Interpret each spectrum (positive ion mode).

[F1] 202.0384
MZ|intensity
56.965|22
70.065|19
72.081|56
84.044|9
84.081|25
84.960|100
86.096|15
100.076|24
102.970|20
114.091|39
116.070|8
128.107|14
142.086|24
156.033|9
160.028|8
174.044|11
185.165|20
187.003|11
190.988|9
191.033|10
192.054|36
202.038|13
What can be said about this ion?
Mass differences fit CO to 174.044. Low-mass fragments fit 84.044 C4H6NO+, 70.065 C4H8N+. Commonly read as 70.065 (proline immonium), though other structures fit. No formula scored well. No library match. RT 18 s.

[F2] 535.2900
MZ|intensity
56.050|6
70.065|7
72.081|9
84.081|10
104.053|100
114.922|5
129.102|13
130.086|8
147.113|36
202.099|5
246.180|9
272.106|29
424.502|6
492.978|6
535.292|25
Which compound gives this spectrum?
Low-mass fragments fit 147.113 C6H15N2O2+, 130.086 C6H12NO2+, 129.102 C6H13N2O+, 84.081 C5H10N+, 72.081 C4H10N+, 70.065 C4H8N+, 56.050 C3H6N+. No formula scored well. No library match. RT 26 s.

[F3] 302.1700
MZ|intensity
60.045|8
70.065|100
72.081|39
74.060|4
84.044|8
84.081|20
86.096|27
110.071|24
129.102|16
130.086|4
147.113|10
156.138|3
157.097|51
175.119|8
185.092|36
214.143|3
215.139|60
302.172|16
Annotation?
Likely Ser-Pro-Val, CC(C)C(NC(=O)C1CCCN1C(=O)C(N)CO)C(=O)O or a close isomer (C13H23N3O5, [M+H]+). Class: Carboxylic acids and derivatives. Estimated probability 0.70. RT 28 s.
Annotated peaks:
  m/z 60.045 C2H6NO+
  m/z 70.065 C4H8N+
  m/z 72.081 C4H10N+
  m/z 84.044 C4H6NO+
  m/z 84.081 C5H10N+
  m/z 86.096 C5H12N+
  m/z 110.071 C5H8N3+
  m/z 129.102 C6H13N2O+
  m/z 147.113 C6H15N2O2+
  m/z 157.097 C7H13N2O2+
  m/z 185.092 C8H13N2O3+
  m/z 215.139 C10H19N2O3+
  m/z 302.172 C13H24N3O5+ (precursor)
Candidates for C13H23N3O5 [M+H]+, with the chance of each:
  Ser-Pro-Val, CC(C)C(NC(=O)C1CCCN1C(=O)C(N)CO)C(=O)O: 70%
  none of these: 30%

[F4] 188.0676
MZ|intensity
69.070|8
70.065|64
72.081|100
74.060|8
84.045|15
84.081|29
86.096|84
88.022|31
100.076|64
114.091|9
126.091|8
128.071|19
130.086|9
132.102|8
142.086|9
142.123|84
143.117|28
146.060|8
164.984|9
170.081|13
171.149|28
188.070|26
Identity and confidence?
Composition C9H11NNaO2+; not identified further. Another ion of the same compound would help confirm this. RT 30 s.

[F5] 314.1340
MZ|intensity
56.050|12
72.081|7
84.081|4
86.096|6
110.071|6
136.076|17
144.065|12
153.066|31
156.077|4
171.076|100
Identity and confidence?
Candidate ion formulas, none certain: C13H20N3O6+ (score 0.81, explains 96%). Top candidate: [M+H]+ of C13H19N3O6. Assuming C13H20N3O6+: peaks explained: 171.076 C7H11N2O3+, 156.077 C6H10N3O2+, 153.066 C7H9N2O2+, 144.065 C6H10NO3+, 136.076 C8H10NO+, 110.071 C5H8N3+, 86.096 C5H12N+, 84.081 C5H10N+, 72.081 C4H10N+, 56.050 C3H6N+. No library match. RT 44 s.

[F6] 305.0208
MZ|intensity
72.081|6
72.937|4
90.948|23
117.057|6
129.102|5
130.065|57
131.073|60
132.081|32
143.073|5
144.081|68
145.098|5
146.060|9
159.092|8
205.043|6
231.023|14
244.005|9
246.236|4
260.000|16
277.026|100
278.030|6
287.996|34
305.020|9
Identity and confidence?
Mass differences fit NH3 to 287.996, CO to 277.026, CH3NO to 260.000. Low-mass fragments fit 130.065 C9H8N+, 72.081 C4H10N+. Commonly read as 130.065 (indole methylene), though other structures fit. No formula scored well. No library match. RT 52 s.

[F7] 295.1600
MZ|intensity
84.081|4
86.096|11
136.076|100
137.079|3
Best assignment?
Low-mass fragments fit 136.076 C8H10NO+, 86.096 C5H12N+. Commonly read as 136.076 (tyrosine immonium), though other structures fit. Candidate ion formulas, none certain: C10H23N4O6+ (score 0.10, explains 85%). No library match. RT 111 s.

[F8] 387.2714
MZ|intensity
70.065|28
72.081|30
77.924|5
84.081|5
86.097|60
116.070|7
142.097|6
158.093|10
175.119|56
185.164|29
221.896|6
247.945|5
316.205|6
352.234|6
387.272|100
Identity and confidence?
[M+H]+ of C17H34N6O4; a weak lead is VIR, CCC(C)C(NC(=O)C(N)C(C)C)C(=O)NC(CCCN=C(N)N)C(=O)O or something close to it. Estimated probability 0.52. RT 124 s.
Annotated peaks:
  m/z 70.065 C4H8N+
  m/z 72.081 C4H10N+
  m/z 84.081 C5H10N+
  m/z 86.097 C5H12N+
  m/z 116.070 C5H10NO2+
  m/z 142.097 C6H12N3O+
  m/z 158.093 C6H12N3O2+
  m/z 175.119 C6H15N4O2+
  m/z 185.164 C10H21N2O+
  m/z 352.234 C17H30N5O3+
  m/z 387.272 C17H35N6O4+ (precursor)
Candidates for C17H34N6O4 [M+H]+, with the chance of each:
  VIR, CCC(C)C(NC(=O)C(N)C(C)C)C(=O)NC(CCCN=C(N)N)C(=O)O: 18%
  valylleucylarginine, CC(C)CC(NC(=O)C(N)C(C)C)C(=O)NC(CCCN=C(N)N)C(=O)O: 10%
  none of these: 72%

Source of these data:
Organism: Rattus norvegicus
Instrument: Q Exactive
Preparation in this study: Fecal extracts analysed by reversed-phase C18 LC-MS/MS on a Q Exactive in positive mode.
Sample metadata: treatment: control diet; material: feces; setting: chronic disruption of rhythms
Study: ONR Primary - Rat - fecal
MassIVE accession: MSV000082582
